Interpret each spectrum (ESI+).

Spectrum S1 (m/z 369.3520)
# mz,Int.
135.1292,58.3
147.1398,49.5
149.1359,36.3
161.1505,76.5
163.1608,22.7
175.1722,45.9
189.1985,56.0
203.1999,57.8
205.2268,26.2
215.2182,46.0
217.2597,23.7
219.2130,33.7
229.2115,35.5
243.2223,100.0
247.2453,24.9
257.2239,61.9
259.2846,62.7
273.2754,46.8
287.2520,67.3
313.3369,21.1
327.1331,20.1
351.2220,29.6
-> Tentative composition C27H45+. This scan alone may not settle the call. Much of the strong signal is not assigned to this ion. Retention time: 29.8 min.

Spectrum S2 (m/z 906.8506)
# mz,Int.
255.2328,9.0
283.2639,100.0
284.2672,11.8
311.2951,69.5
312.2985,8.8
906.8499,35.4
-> Tentative composition C57H112NO6+. Retention time: 29.8 min.
Assigned peaks: 255.2328 C16H31O2+ | 283.2639 C18H35O2+ | 311.2951 C20H39O2+ | 906.8499 C57H112NO6+ precursor

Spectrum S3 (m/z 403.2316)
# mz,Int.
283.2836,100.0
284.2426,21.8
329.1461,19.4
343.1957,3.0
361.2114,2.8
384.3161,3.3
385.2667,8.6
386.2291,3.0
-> Tentative composition C20H35O8+. This scan alone may not settle the call. Much of the strong signal is not assigned to this ion. Retention time: 29.9 min.

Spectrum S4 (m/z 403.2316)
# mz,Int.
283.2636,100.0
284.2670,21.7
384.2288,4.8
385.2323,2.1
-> Tentative composition C20H35O8+. This scan alone may not settle the call. Confidence 0.76. Retention time: 29.8 min.

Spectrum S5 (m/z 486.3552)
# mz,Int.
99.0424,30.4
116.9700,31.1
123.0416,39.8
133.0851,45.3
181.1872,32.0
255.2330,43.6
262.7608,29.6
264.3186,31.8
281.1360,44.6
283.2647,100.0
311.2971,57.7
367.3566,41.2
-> Tentative composition C30H48NO4+. This scan alone may not settle the call. Retention time: 30.0 min.

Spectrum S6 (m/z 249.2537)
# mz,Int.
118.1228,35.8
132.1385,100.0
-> Fragments with one fitting formula: 132.1385 C7H18NO+, 118.1228 C6H16NO+. Retention time: 29.9 min.

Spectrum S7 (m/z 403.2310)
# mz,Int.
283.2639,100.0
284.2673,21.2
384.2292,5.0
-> Tentative composition C20H35O8+. This scan alone may not settle the call. Confidence 0.52. Retention time: 30.1 min.

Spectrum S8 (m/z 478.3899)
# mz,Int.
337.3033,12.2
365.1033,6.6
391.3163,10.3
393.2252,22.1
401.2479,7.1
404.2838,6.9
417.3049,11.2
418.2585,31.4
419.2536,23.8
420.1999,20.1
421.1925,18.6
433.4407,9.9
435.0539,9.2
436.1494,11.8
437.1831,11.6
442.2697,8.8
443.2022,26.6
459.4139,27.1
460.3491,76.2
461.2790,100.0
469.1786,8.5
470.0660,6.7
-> Tentative composition C29H52NO4+. Much of the strong signal is not assigned to this ion. Retention time: 30.1 min.

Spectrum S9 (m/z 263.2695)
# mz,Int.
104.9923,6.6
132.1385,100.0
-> Tentative composition C14H35N2O2+. Confidence 0.74. Retention time: 29.8 min.
Assigned peaks: 132.1385 C7H18NO+

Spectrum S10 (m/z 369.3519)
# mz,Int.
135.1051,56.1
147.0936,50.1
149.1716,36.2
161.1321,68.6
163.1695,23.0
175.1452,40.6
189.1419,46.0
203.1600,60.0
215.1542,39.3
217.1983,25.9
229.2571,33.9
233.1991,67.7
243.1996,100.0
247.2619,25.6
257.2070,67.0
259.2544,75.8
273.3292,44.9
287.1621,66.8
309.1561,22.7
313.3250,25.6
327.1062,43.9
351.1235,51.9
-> Tentative composition C27H45+. This scan alone may not settle the call. Retention time: 30.0 min.

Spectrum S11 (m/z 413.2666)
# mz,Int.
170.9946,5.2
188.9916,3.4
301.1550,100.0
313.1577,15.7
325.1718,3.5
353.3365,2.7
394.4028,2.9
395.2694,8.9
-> Tentative composition C24H38NaO4+. This ion alone may not settle the call. Retention time: 29.8 min.

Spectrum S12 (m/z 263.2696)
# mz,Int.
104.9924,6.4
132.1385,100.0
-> Tentative composition C14H35N2O2+. Confidence 0.74. Retention time: 30.2 min.
Assigned peaks: 132.1385 C7H18NO+

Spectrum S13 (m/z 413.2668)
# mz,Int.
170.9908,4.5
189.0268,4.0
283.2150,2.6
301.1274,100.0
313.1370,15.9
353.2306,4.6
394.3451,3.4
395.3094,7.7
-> Tentative composition C24H38NaO4+. This scan alone may not settle the call. Retention time: 30.2 min.

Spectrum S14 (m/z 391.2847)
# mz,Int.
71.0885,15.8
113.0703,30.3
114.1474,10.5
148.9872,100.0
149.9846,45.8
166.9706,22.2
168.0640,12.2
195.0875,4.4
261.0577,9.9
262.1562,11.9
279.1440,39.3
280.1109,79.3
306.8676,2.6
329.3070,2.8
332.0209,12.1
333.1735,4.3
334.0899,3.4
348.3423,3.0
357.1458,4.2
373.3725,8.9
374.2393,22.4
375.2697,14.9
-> Ion formula C24H39O4+; adduct and structure open. This scan alone may not settle the call. Much of the strong signal is not assigned to this ion. Retention time: 30.2 min.

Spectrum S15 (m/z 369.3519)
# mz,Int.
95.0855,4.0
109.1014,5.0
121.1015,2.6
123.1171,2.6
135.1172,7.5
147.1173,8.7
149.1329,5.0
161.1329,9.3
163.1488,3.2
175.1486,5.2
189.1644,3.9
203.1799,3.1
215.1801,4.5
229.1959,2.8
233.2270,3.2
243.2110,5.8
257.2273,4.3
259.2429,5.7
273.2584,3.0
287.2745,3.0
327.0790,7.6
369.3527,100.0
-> Tentatively Cholesterol, CC(C)CCCC(C)C1CCC2C3CC=C4CC(O)CCC4(C)C3CCC12C (C27H46O, [M+H-H2O]+). Class: Steroids and steroid derivatives. Confidence 0.61. Retention time: 30.2 min.
Assigned peaks: 95.0855 C7H11+ | 109.1014 C8H13+ | 121.1015 C9H13+ | 123.1171 C9H15+ | 135.1172 C10H15+ | 147.1173 C11H15+ | 149.1329 C11H17+ | 161.1329 C12H17+ | 163.1488 C12H19+ | 175.1486 C13H19+ | 189.1644 C14H21+ | 203.1799 C15H23+ | 215.1801 C16H23+ | 229.1959 C17H25+ | 233.2270 C17H29+ | 243.2110 C18H27+ | 257.2273 C19H29+ | 259.2429 C19H31+ | 273.2584 C20H33+ loss of C7H12 | 287.2745 C21H35+ loss of C6H10 | 369.3527 C27H45+ precursor
Possible structures for C27H46O [M+H-H2O]+ (probability): 0.61 Cholesterol, CC(C)CCCC(C)C1CCC2C3CC=C4CC(O)CCC4(C)C3CCC12C | 0.39 something else

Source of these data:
Source: Homo sapiens
MS platform: LTQ Velos ETD
Material: blood plasma
Clinical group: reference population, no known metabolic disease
Method: LC-MS/MS lipidomics positive mode
Study: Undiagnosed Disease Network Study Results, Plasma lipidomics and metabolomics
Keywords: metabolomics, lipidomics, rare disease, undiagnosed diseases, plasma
